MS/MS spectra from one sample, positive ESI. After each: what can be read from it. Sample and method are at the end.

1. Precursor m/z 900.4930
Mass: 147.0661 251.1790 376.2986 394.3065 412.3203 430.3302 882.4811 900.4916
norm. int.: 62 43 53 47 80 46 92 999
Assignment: Ion formula probably C45H74NO17+. Likely class: Steroids and steroid derivatives. Estimated probability 0.70. Retention 179 s.
Possible structures for C45H73NO17 [M+H]+ (probability): Robeneoside B, CC1CCC2(NC1)OC1CC3C4CC=C5CC(OC6OC(CO)C(O)C(OC7OC(CO)C(O)C(O)C7O)C6OC6OC(C)C(O)C(O)C6O)CCC5(C)C4CC(O)C3(C)C1C2C (0.07); CC1OC(OC2C(CO)OC(OC3CCC4(C)C(=CCC5C4CC(O)C4(C)C5CC5OC6(CCC(CO)CN6)C(C)C54)C3)C(OC3OC(C)C(O)C(O)C3O)C2O)C(O)C(O)C1O (0.04); not listed (0.89)
Assigned peaks: m/z 147.0661 C6H11O4+; m/z 251.1790 C19H23+; m/z 376.2986 C27H38N+; m/z 412.3203 C27H42NO2+; m/z 430.3302 C27H44NO3+; m/z 882.4811 C45H72NO16+ (loss of H2O); m/z 900.4916 precursor

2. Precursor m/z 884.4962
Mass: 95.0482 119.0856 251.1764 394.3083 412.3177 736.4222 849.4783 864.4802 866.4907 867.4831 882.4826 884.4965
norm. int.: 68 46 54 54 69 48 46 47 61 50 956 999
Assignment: Ion formula probably C45H74NO16+. Retention 183 s.

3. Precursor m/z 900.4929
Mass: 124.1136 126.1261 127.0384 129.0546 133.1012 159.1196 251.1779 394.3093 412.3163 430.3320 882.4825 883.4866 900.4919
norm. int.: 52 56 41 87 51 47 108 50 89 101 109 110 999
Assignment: Ion formula probably C45H74NO17+. Likely class: Steroids and steroid derivatives. Estimated probability 0.72. Retention 186 s.
Possible structures for C45H73NO17 [M+H]+ (probability): Robeneoside B, CC1CCC2(NC1)OC1CC3C4CC=C5CC(OC6OC(CO)C(O)C(OC7OC(CO)C(O)C(O)C7O)C6OC6OC(C)C(O)C(O)C6O)CCC5(C)C4CC(O)C3(C)C1C2C (0.06); CC1OC(OC2C(CO)OC(OC3CCC4(C)C(=CCC5C4CC(O)C4(C)C5CC5OC6(CCC(CO)CN6)C(C)C54)C3)C(OC3OC(C)C(O)C(O)C3O)C2O)C(O)C(O)C1O (0.05); not listed (0.89)
Assigned peaks: m/z 127.0384 C6H7O3+; m/z 129.0546 C6H9O3+; m/z 133.1012 C10H13+; m/z 251.1779 C19H23+; m/z 394.3093 C27H40NO+; m/z 430.3320 C27H44NO3+; m/z 882.4825 C45H72NO16+ (loss of H2O); m/z 900.4919 precursor

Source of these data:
Organism: Solanum umbelliferum
MS platform: maXis
Sample metadata: method: maXis QTOF, C18, positive mode; material: stem
Title: 3D Nightshade MaXis
Tags: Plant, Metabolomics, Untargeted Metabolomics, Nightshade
